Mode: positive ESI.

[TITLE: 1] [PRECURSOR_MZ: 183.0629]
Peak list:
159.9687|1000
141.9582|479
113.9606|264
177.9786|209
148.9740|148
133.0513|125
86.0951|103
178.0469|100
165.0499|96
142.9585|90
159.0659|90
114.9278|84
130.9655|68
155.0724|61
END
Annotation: Reads as inorganic or metal-containing ion. A better scan would help confirm this. Retention 1.2 min.

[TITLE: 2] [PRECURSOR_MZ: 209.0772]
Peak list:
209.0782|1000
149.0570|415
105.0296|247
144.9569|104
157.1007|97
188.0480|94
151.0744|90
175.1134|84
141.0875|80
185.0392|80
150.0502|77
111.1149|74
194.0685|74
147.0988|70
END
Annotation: Ion formula probably C9H14NaO4+. A better scan would help confirm this. Retention 1.2 min.

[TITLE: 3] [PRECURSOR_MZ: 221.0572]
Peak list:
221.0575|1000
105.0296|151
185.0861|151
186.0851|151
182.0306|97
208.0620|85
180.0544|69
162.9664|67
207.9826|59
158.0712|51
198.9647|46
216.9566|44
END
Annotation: The ion is C10H10ClN4+. A better scan would help confirm this. Retention 1.4 min.

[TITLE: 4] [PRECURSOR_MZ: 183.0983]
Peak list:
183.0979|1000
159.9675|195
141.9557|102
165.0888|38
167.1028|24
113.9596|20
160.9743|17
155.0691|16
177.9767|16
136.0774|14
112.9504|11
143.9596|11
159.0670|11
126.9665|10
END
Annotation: Reads as inorganic or metal-containing ion. A better scan would help confirm this. Retention 1.4 min.

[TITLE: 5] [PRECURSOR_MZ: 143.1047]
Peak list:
143.1042|1000 <precursor>
125.0934|701 <C6H14NaO+ (H2O lost)>
107.0835|216
85.0599|164
97.0980|104
83.0792|47
83.0461|44 <C3H8NaO+ (C3H8O lost)>
126.0989|22
END
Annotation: Ion formula probably C6H16NaO2+. This ion alone may not settle the call. Retention 1.5 min.

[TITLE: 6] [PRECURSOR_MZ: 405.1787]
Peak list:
245.0691|1000 <C16H9N2O+ (C8H16O3 lost)>
263.0794|658 <C16H11N2O2+ (C8H14O2 lost)>
359.1790|293
217.0712|185
199.0670|134
246.0735|106
314.9886|88
181.0516|86
283.0239|79
303.0867|79
227.0611|75
405.1746|73 <precursor>
264.0744|69
285.0681|69
END
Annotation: Ion formula probably C24H25N2O4+. A better scan would help confirm this. Retention 1.5 min.

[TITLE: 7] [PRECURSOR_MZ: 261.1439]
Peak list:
180.0903|1000
171.0851|504
143.1038|286
162.0788|134
86.0946|124 <C5H12N+ (C6H9NO5 lost)>
125.0909|122
152.9869|122
132.0997|113 <C6H14NO2+ (C5H7NO3 lost)>
182.0820|113 <C9H12NO3+ (C2H9NO2 lost)>
198.1112|111 <C10H16NO3+ (CH5NO2 lost)>
217.0722|109
158.9698|99
130.0484|95 <C5H8NO3+ (C6H13NO2 lost)>
214.0920|76
END
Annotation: Tentatively gamma-Glutamylleucine, CC(C)CC(NC(=O)CCC(N)C(=O)O)C(=O)O or a related isomer (C11H20N2O5, [M+H]+). Likely class: Carboxylic acids and derivatives. Retention 1.5 min.
Ranked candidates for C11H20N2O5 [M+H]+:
0.14 gamma-Glutamylleucine, CC(C)CC(NC(=O)CCC(N)C(=O)O)C(=O)O
0.10 gamma-Glu-Ile, CCC(C)C(NC(=O)CCC(N)C(=O)O)C(=O)O
0.05 2-[[(4S)-4-amino-4-carboxybutanoyl]amino]hexanoic acid, CCCCC(NC(=O)CCC(N)C(=O)O)C(=O)O
0.71 none of these

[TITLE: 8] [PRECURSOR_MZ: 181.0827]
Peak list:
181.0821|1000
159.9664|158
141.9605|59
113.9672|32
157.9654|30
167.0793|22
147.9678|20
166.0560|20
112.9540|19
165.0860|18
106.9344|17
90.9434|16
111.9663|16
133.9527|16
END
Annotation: Reads as inorganic or metal-containing ion. A better scan would help confirm this. Retention 1.7 min.

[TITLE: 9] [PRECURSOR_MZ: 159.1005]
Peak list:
141.0901|1000 <C8H13O2+ (H2O lost)>
95.0803|133
128.9505|127
123.0769|103
159.1000|94 <precursor>
146.9568|81
123.1103|70
83.0441|50
141.0536|46
103.9346|44
124.9867|44
126.0031|44
98.0600|41
99.0506|41
END
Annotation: C8H15O3+; most likely C8H14O3 as [M+H]+. No structure assigned. A better scan would help confirm this. Retention 1.8 min.

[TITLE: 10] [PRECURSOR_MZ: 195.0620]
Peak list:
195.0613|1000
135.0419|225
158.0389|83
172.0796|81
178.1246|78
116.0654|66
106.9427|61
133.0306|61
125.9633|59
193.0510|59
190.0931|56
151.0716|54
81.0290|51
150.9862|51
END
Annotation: Ion formula probably C8H12NaO4+. A better scan would help confirm this. Retention 1.9 min.

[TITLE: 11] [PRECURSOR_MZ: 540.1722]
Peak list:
303.0868|1000 <C16H15O6+>
337.1044|497
435.1313|354 <C21H23O10+ (C3H7NO3 lost)>
338.1103|119
193.0500|88 <C10H9O4+>
304.0882|88
404.0816|86 <C15H18NO12+ (C9H12O lost)>
228.1130|76
225.1013|73
226.1156|65
337.1425|61 <C21H21O4+>
223.0965|59 <C12H15O4+>
465.1384|57 <C22H25O11+ (C2H5NO2 lost)>
460.0005|55
END
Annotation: Ion formula probably C24H30NO13+. Retention 2.0 min.

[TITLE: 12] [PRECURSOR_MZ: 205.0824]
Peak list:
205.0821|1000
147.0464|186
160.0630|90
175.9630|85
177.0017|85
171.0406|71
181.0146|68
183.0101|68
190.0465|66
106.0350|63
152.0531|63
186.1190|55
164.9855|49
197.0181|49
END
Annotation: Ion formula probably C10H14NaO3+. A better scan would help confirm this. Retention 2.0 min.

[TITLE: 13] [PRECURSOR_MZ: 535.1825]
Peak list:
535.1773|1000 <precursor>
337.1075|510
303.0880|161
374.1306|88
338.1091|86
373.1318|84
457.1002|80 <C23H16F3N2O5+ (C2H10N2O lost)>
107.0458|75 <C2H7N2O3+>
365.1633|71
220.0541|67
515.3123|67
219.0171|65
365.1235|65
323.1099|62
END
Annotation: Ion formula probably C25H26F3N4O6+. A better scan would help confirm this. Retention 2.0 min.

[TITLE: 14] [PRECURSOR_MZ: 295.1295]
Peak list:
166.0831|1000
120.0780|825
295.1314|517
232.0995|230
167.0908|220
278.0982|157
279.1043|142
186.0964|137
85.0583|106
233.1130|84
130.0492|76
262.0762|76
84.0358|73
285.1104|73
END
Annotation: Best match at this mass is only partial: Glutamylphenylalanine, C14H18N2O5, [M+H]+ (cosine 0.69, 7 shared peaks). Tentative formulas, best first: C14H19N2O5+ (score 0.63, explains 48%). The first would be C14H18N2O5 as [M+H]+. Assuming C14H19N2O5+: fragments: 278.0982 C14H16NO5+, 167.0908 C6H15O5+, 130.0492 C5H8NO3+. Retention 2.1 min.

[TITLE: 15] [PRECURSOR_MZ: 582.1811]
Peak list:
303.0888|1000 <C9H19O11+>
435.1306|293
337.1033|128 <C20H17O5+>
304.0900|113
436.1350|100
301.0799|85
151.0385|69 <C8H7O3+>
365.1352|69 <C22H21O5+>
469.0485|69
247.0606|62 <C13H11O5+>
427.1064|62 <C15H23O14+ (C11H9N lost)>
332.0093|59 <C7H10NO14+>
579.1803|59
271.0621|57
END
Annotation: Ion formula probably C26H32NO14+. Retention 2.1 min.

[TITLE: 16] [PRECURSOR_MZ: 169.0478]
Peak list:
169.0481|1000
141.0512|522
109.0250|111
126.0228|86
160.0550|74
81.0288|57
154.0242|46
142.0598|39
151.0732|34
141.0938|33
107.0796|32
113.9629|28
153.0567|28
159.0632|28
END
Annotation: The ion is C8H9O4+. A better scan would help confirm this. Retention 2.1 min.

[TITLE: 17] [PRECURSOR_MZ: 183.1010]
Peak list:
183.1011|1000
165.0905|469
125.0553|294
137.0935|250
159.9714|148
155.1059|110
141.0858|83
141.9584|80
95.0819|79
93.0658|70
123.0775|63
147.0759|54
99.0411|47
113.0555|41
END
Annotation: Ion formula probably C10H15O3+. Retention 2.1 min.

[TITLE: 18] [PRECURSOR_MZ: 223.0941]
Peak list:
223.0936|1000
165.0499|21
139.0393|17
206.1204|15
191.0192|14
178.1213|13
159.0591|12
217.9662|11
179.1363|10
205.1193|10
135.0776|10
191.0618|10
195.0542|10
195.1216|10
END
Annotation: Ion formula probably C10H16NaO4+. A better scan would help confirm this. Retention 2.2 min.

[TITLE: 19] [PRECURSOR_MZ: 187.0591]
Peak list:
155.0316|1000 <C7H7O4+ (CH4O lost)>
127.0353|296
187.0623|257
146.9628|97
181.9505|86
163.0399|69
141.0519|67
151.0766|62
161.0316|62
179.0218|60
128.9568|56
116.9607|53
162.9987|53
176.0475|53
END
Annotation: C8H11O5+; most likely C8H10O5 as [M+H]+. No structure assigned. A better scan would help confirm this. Retention 2.2 min.
Ranked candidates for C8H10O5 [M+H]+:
0.07 5,6-dimethoxybenzene-1,2,4-triol, COc1c(O)cc(O)c(O)c1OC
0.07 3,6-dimethoxybenzene-1,2,4-triol, COc1cc(O)c(OC)c(O)c1O (in silico)
0.04 2,4-dimethoxybenzene-1,3,5-triol, COc1c(O)cc(O)c(OC)c1O
0.04 4R-Talactone B, COC(=O)CC1=C(O)C(=O)OC1C
0.78 none of these

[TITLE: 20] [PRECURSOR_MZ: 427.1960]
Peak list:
265.1436|1000 <C15H21O4+ (C6H10O5 lost)>
266.1469|161
247.1368|153
225.0712|126
201.1284|93 <C14H17O+>
145.1001|91 <C11H13+>
224.0927|91
276.0563|82
318.1960|72
294.1558|68
225.0379|66 <C10H9O6+>
244.0609|66
139.0733|64 <C8H11O2+>
200.9806|62
END
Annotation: C21H31O9+; most likely C21H30O9 as [M+H]+. No structure assigned. A better scan would help confirm this. Retention 2.2 min.

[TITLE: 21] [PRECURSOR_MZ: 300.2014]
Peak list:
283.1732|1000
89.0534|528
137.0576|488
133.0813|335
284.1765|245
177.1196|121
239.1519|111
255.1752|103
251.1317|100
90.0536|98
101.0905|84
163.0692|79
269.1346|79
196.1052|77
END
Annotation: Ion formula probably C12H30NO7+. This ion alone may not settle the call. Retention 2.2 min.

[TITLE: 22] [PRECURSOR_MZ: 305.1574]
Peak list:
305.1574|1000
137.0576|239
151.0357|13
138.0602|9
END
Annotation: [M+Na]+ of C12H26O7; best candidate, uncertain: Hexaethylene glycol, OCCOCCOCCOCCOCCOCCO. This ion alone may not settle the call. Retention 2.2 min.

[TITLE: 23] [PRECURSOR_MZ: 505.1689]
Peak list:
505.1690|1000 <precursor>
203.0539|169
137.0562|73 <C6H10NaO2+>
337.1043|67
325.1044|62 <C17H18NaO5+ (C6H12O6 lost)>
181.0542|58
457.4552|36
295.1233|34
338.1100|34
259.0822|33 <C11H15O7+>
285.1610|32
277.0990|31
348.0818|30
270.0884|29
END
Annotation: C23H30NaO11+; most likely C23H30O11 as [M+Na]+. No structure assigned. A better scan would help confirm this. Retention 2.2 min.
Ranked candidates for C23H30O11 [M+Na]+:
0.10 Hovetrichoside A, COc1cc(C(CO)C(OC2OC(CO)C(O)C(O)C2O)c2ccc(O)c(OC)c2)ccc1O
0.90 none of these

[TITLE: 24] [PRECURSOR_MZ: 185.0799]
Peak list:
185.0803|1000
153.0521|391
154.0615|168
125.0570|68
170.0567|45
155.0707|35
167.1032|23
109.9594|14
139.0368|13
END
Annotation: The ion is C9H13O4+. A better scan would help confirm this. Retention 2.2 min.

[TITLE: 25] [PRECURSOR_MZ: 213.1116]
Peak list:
167.0690|1000 <C9H11O3+ (C2H6O lost)>
195.1037|403
163.0735|387 <C10H11O2+ (CH6O2 lost)>
213.1140|367
149.0567|98
177.0919|79 <C11H13O2+ (2 H2O lost)>
107.0438|71
143.9952|65
191.0681|65
179.1067|50
193.0401|50
164.0812|46
180.0847|41
135.0813|40
END
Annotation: [M+H]+ of C11H16O4; best candidate, uncertain: 4-(3-hydroxypropyl)-2,6-dimethoxyphenol, COc1cc(CCCO)cc(OC)c1O. Likely class: Phenols. Retention 2.3 min.
Ranked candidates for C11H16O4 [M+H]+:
0.56 4-(3-hydroxypropyl)-2,6-dimethoxyphenol, COc1cc(CCCO)cc(OC)c1O
0.44 none of these

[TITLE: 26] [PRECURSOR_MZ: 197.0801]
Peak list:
197.0798|1000 <precursor>
151.0369|681 <C8H7O3+ (C2H6O lost)>
179.0696|542 <C10H11O3+ (H2O lost)>
125.0551|219
152.0399|100
137.0550|58
151.0706|56
180.0734|56
158.0030|53
112.1103|40
175.9512|37
110.0296|34
136.0839|33
182.0533|32
END
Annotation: C10H13O4+; most likely C10H12O4 as [M+H]+. No structure assigned. A better scan would help confirm this. Retention 2.3 min.
Ranked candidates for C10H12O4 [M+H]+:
0.28 beta-Hydroxypropiovanillone, COc1cc(C(=O)CCO)ccc1O
0.04 Ethyl vanillate, CCOC(=O)c1ccc(O)c(OC)c1
0.03 2,4'-dihydroxy-3'-methoxypropiophenone, COc1cc(C(=O)C(C)O)ccc1O
0.65 none of these

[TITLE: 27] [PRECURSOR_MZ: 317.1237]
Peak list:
197.0802|1000 <C10H13O4+ (C4H8O4 lost)>
209.0806|888 <C11H13O4+ (C3H8O4 lost)>
194.0560|630
227.0911|590 <C11H15O5+ (C3H6O3 lost)>
281.1014|577 <C14H17O6+ (2 H2O lost)>
263.0909|458 <C14H15O5+ (3 H2O lost)>
167.0689|284 <C9H11O3+ (C5H10O5 lost)>
251.0900|217 <C13H15O5+ (CH6O3 lost)>
149.0589|197 <C9H9O2+ (C5H12O6 lost)>
182.0554|185
178.0607|155
185.0798|152 <C9H13O4+ (C5H8O4 lost)>
198.0832|151
195.0619|148
END
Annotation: C14H21O8+; most likely C14H20O8 as [M+H]+. No structure assigned. Retention 2.3 min.

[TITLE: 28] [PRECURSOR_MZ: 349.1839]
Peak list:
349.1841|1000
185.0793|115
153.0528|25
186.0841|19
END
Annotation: [M+Na]+ of C14H30O8; best candidate, uncertain: heptaethylene glycol, OCCOCCOCCOCCOCCOCCOCCO. Likely class: Organooxygen compounds. This ion alone may not settle the call. Retention 2.3 min.

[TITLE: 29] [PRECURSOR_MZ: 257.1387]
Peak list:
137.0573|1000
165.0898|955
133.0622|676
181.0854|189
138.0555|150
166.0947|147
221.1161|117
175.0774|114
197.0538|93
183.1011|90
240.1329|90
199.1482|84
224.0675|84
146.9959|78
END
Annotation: Ion formula probably C13H21O5+. Some main peaks are unassigned, so the spectrum may be mixed. Retention 2.3 min.

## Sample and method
Organism or sample type: Homo sapiens
Instrument: maXis
Clinical group: healthy
Material: skin
Title: DrugMetabolism
